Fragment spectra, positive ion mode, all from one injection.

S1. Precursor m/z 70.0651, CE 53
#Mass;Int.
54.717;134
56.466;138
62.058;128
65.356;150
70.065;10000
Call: Best ion formula, uncertain: C4H8N+. Possibly formed in the source. RT = 1053 s

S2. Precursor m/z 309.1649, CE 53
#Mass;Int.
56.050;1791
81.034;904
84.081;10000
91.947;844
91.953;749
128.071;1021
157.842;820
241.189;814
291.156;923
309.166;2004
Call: Tentatively fructosyl-lysine, NC(CCCCNCC(=O)C(O)C(O)C(O)CO)C(=O)O (C12H24N2O7, [M+H]+). RT = 1053 s.
Peaks:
- 56.050 C3H6N+
- 81.034 C5H5O+
- 84.081 C5H10N+
- 128.071 C6H10NO2+
- 291.156 C12H23N2O6+
- 309.166 C12H25N2O7+ (precursor)
Candidates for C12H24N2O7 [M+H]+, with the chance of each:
- fructosyl-lysine, NC(CCCCNCC(=O)C(O)C(O)C(O)CO)C(=O)O, p=65%
- other, p=35%

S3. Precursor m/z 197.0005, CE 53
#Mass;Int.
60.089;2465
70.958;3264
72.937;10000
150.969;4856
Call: Likely inorganic or metal-containing ion. RT = 1055 s

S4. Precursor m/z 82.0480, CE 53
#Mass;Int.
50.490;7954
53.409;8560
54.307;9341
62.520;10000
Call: Composition C4H5N2+; not identified further. The selected precursor is its M+1 isotope peak. RT = 1056 s

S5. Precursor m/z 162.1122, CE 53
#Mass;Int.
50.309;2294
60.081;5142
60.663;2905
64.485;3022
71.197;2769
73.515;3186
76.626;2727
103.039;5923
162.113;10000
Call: Composition C7H16NO3+; not identified further. A better scan would help confirm this. RT = 1056 s

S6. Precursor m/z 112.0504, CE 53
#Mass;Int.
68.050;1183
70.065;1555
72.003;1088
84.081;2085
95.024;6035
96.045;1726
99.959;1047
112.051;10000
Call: Ion C4H6N3O+, likely [M+H]+ of C4H5N3O; structure open. RT = 1056 s

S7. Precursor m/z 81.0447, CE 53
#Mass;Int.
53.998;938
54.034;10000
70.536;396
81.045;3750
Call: Ion C4H5N2+, likely [M+H]+ of C4H4N2; structure open. RT = 1058 s.
Peaks:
- 54.034 C3H4N+
- 81.045 C4H5N2+ (precursor)
Candidates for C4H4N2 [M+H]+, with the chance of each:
- Pyrimidine, c1cncnc1, p=29%
- Pyridazine, c1ccnnc1, p=7%
- Pyrazine, c1cnccn1, p=7%
- other, p=57%

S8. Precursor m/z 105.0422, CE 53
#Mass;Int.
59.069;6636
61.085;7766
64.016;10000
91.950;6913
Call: Composition C4H6N2Na+; not identified further. This ion alone may not settle the call. RT = 1058 s

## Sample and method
Sample origin: Rattus norvegicus
Acquired on: Thermo Q Exactive Orbitrap
This injection: dose: 15 mg/kg/day; material: serum; time: 3 weeks treatment; treatment: fluoxetine; health: control (group housed); group: Control
Title: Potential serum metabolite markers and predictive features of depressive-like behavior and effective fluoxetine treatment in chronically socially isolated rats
